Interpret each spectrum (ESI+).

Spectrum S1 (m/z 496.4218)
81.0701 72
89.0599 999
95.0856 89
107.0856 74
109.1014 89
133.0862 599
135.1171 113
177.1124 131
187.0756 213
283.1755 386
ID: C26H58NO7+; most likely C26H54O7 as [M+NH4]+. No structure assigned. A better scan would help confirm this. Retention time: 6.5 min.
Ranked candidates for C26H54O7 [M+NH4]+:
  3,6,9,12,15,18-Hexaoxadotriacontan-1-ol, CCCCCCCCCCCCCCOCCOCCOCCOCCOCCOCCO, p=28%
  CCCCCCCCCCCCC(C)OCCOCCOCCOCCOCCOCCO (in silico), p=5%
  other, p=67%

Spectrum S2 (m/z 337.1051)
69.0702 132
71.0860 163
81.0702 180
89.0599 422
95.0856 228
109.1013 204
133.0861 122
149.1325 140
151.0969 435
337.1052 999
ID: Best ion formula, uncertain: C18H18NaO5+. Retention time: 6.3 min.

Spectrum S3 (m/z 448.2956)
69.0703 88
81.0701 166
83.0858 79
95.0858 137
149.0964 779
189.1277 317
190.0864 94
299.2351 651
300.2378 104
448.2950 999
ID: Low-mass fragments fit 149.0964 C10H13O+, 95.0858 C7H11+, 81.0701 C6H9+. No confident formula. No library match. Retention time: 6.4 min.

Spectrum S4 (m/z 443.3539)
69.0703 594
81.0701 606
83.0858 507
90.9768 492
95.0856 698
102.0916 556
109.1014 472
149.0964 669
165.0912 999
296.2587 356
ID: Ion formula C29H47O3+; adduct and structure open. A better scan would help confirm this. Retention time: 6.4 min.

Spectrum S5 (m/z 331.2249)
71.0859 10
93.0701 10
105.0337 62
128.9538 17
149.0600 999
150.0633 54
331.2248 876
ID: Best ion formula, uncertain: C19H32NaO3+. Another ion of the same compound would help confirm this. Retention time: 6.3 min.

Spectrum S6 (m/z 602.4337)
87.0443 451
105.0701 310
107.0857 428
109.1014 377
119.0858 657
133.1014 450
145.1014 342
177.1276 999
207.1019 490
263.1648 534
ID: Low-mass fragments fit 133.1014 C10H13+, 119.0858 C9H11+, 87.0443 C4H7O2+. Tentative formulas, best first: C36H61NO4P+ (100% of fragment height). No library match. Retention time: 6.5 min.

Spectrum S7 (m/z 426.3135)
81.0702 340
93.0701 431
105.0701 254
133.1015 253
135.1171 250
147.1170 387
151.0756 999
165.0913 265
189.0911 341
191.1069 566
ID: Low-mass fragments fit 151.0756 C9H11O2+, 147.1170 C11H15+, 93.0701 C7H9+. Tentative formulas, best first: C24H45NO3P+ (100% of fragment height). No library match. Retention time: 6.4 min.

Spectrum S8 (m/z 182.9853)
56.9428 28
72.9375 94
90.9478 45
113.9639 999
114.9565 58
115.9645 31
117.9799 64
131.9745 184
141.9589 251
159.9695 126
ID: Reads as inorganic or metal-containing ion. Retention time: 6.3 min.

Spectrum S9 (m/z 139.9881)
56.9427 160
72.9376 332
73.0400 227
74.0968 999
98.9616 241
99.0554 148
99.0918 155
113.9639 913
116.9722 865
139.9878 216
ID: Reads as inorganic or metal-containing ion. A better scan would help confirm this. Retention time: 6.4 min.

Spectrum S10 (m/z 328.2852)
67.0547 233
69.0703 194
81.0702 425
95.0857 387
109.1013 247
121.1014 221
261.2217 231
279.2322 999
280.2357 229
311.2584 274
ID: Neutral losses: NH3 to 311.2584. A weak lead: FA 18:2;O methyl ester, C19H34O3, [M+NH4]+. Retention time: 6.5 min.

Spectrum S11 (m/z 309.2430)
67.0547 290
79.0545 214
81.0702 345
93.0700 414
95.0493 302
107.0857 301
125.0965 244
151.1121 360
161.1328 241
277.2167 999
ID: Neutral losses: CH4O to 277.2167. Probably FA 18:3;O methyl ester, C19H32O3, as [M+H]+. Retention time: 6.4 min.

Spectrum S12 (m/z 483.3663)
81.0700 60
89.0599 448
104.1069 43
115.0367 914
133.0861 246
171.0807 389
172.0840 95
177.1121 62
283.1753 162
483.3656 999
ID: C26H52NaO6+; most likely C26H52O6 as [M+Na]+. No structure assigned. Retention time: 6.4 min.

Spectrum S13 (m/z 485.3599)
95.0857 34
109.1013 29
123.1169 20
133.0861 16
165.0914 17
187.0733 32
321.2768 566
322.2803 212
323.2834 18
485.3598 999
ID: Low-mass fragments fit 109.1013 C8H13+, 95.0857 C7H11+. No confident formula. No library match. Retention time: 6.5 min.

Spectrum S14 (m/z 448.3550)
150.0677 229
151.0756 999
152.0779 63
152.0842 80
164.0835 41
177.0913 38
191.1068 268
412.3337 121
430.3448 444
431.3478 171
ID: Neutral losses: H2O to 430.3448, 2 H2O to 412.3337. Low-mass fragments fit 151.0756 C9H11O2+. Tentative formulas, best first: C24H51NO4P+ (83% of fragment height); C26H46N3O3+ (79% of fragment height). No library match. Retention time: 6.3 min.

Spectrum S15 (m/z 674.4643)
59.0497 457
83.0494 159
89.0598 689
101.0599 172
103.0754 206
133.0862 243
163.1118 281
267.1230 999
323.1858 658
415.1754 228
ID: Likely CC(C)(C)c1cc(CCC(=O)OCC(CO)(CO)COC(=O)CCc2cc(C(C)(C)C)c(O)c(C(C)(C)C)c2)cc(C(C)(C)C)c1O (C39H60O8, [M+NH4]+). Class: Benzene and substituted derivatives. A better scan would help confirm this. Retention time: 6.5 min.
Ranked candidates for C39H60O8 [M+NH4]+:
  CC(C)(C)c1cc(CCC(=O)OCC(CO)(CO)COC(=O)CCc2cc(C(C)(C)C)c(O)c(C(C)(C)C)c2)cc(C(C)(C)C)c1O, p=72%
  other, p=28%

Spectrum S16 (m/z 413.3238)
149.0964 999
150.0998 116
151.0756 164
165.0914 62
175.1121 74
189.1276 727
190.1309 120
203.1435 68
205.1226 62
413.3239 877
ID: Best ion formula, uncertain: C22H46NaO5+. Another ion of the same compound would help confirm this. Retention time: 6.4 min.

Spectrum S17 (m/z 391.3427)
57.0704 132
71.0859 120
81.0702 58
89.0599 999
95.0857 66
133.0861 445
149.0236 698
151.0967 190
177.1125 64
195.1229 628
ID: [M+H]+ of C22H46O5; a weak lead is 2-[2-[2-(2-tetradecoxyethoxy)ethoxy]ethoxy]ethanol, CCCCCCCCCCCCCCOCCOCCOCCOCCO or something close to it. Class: Organooxygen compounds. Retention time: 6.5 min.
Ranked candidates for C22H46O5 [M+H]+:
  2-[2-[2-(2-tetradecoxyethoxy)ethoxy]ethoxy]ethanol, CCCCCCCCCCCCCCOCCOCCOCCOCCO, p=64%
  other, p=36%

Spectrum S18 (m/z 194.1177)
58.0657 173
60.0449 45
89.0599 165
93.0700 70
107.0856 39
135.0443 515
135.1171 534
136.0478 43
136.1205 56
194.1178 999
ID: Neutral losses: C3H9N to 135.0443. Best ion formula, uncertain: C11H16NO2+. Retention time: 6.3 min.
Ranked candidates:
  (3-carboxyphenyl)methyl-trimethylazanium, C[N+](C)(C)Cc1cccc(C(=O)O)c1 as [M]+, p=30%
  (4-carboxyphenyl)methyl-trimethylazanium, C[N+](C)(C)Cc1ccc(C(=O)O)cc1 as [M]+, p=17%
  1,3-Benzodioxolylbutanamine, CCC(N)Cc1ccc2c(c1)OCO2 as [M+H]+, p=7%
  other, p=46%

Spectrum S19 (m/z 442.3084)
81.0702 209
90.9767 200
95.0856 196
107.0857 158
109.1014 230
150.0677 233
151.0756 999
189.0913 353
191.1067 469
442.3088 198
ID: Low-mass fragments fit 151.0756 C9H11O2+, 109.1014 C8H13+, 81.0702 C6H9+. Tentative formulas, best first: C24H45NO4P+ (95% of fragment height). Top candidate: [M+H]+ of C24H44NO4P. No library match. Retention time: 6.3 min.

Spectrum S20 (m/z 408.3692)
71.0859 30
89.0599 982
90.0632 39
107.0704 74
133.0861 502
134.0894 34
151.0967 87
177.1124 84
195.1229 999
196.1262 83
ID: [M+NH4]+ of C22H46O5; a weak lead is 2-[2-[2-(2-tetradecoxyethoxy)ethoxy]ethoxy]ethanol, CCCCCCCCCCCCCCOCCOCCOCCOCCO or something close to it. Class: Organooxygen compounds. Retention time: 6.5 min.
Ranked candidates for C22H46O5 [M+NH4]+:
  2-[2-[2-(2-tetradecoxyethoxy)ethoxy]ethoxy]ethanol, CCCCCCCCCCCCCCOCCOCCOCCOCCO, p=64%
  other, p=36%

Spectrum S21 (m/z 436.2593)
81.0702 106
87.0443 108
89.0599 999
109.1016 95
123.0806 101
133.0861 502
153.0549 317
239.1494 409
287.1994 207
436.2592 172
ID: Low-mass fragments fit 153.0549 C8H9O3+, 133.0861 C6H13O3+, 89.0599 C4H9O2+. No confident formula. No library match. Retention time: 6.5 min.

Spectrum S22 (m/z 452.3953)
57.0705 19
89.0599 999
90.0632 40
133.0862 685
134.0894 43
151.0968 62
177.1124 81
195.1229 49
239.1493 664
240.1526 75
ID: [M+NH4]+ of C24H50O6; probably CCCCCCCCCCCCCCOCCOCCOCCOCCOCCO or a near isomer. Class: Organooxygen compounds. Retention time: 6.4 min.
Ranked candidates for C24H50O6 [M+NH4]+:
  CCCCCCCCCCCCCCOCCOCCOCCOCCOCCO, p=75%
  other, p=25%

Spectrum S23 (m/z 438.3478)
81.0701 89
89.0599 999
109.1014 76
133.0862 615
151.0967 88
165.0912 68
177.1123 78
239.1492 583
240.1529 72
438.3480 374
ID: Low-mass fragments fit 133.0862 C6H13O3+, 89.0599 C4H9O2+, 81.0701 C6H9+. No confident formula. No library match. Retention time: 6.5 min.

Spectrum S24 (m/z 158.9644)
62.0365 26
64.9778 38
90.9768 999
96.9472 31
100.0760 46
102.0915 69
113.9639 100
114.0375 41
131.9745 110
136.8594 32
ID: Reads as inorganic or metal-containing ion. Retention time: 6.4 min.

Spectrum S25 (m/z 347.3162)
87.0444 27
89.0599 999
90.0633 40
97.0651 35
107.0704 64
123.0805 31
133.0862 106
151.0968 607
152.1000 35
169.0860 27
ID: [M+H]+ of C20H42O4; probably 2-[2-(2-tetradecoxyethoxy)ethoxy]ethanol, CCCCCCCCCCCCCCOCCOCCOCCO or a near isomer. Class: Organooxygen compounds. Retention time: 6.5 min.
Ranked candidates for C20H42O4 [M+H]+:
  2-[2-(2-tetradecoxyethoxy)ethoxy]ethanol, CCCCCCCCCCCCCCOCCOCCOCCO, p=73%
  other, p=27%

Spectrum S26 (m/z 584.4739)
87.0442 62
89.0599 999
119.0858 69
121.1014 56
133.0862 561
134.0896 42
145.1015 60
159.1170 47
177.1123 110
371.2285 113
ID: [M+NH4]+ of C30H62O9; a weak lead is CCCCCCCCCCCCCCOCCOCCOCCOCCOCCOCCOCCOCCO or something close to it. Class: Organooxygen compounds. Retention time: 6.4 min.
Ranked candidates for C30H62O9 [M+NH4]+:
  CCCCCCCCCCCCCCOCCOCCOCCOCCOCCOCCOCCOCCO, p=56%
  other, p=44%

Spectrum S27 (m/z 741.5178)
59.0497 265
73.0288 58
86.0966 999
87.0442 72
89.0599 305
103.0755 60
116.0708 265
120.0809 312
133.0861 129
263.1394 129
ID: C42H69N4O7+; most likely C42H68N4O7 as [M+H]+. No structure assigned. Retention time: 6.5 min.

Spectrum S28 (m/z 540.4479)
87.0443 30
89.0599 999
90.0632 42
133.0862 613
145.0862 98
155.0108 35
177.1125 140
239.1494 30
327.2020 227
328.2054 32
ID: [M+NH4]+ of C28H58O8; a weak lead is CCCCCCCCCCCCCCOCCOCCOCCOCCOCCOCCOCCO or something close to it. Class: Organooxygen compounds. Retention time: 6.4 min.
Ranked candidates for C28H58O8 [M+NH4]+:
  CCCCCCCCCCCCCCOCCOCCOCCOCCOCCOCCOCCO, p=60%
  other, p=40%

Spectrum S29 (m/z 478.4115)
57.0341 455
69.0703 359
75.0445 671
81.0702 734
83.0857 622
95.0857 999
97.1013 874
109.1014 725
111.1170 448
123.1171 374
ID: C26H56NO6+; most likely C26H52O6 as [M+NH4]+. No structure assigned. Another ion of the same compound would help confirm this. Retention time: 6.4 min.

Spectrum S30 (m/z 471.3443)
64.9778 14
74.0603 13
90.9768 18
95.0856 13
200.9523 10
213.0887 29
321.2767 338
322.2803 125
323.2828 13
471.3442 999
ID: Best ion formula, uncertain: C28H48NaO4+. A better scan would help confirm this. Retention time: 6.3 min.

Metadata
Species: Mus musculus
MS platform: Q Exactive
Preparation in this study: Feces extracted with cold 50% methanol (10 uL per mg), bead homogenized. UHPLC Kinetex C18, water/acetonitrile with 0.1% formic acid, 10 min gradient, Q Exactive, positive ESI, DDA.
Material: feces
Method: C18 positive mode DDA Q Exactive
Study: Maternal Infant Mouse Antibiotics
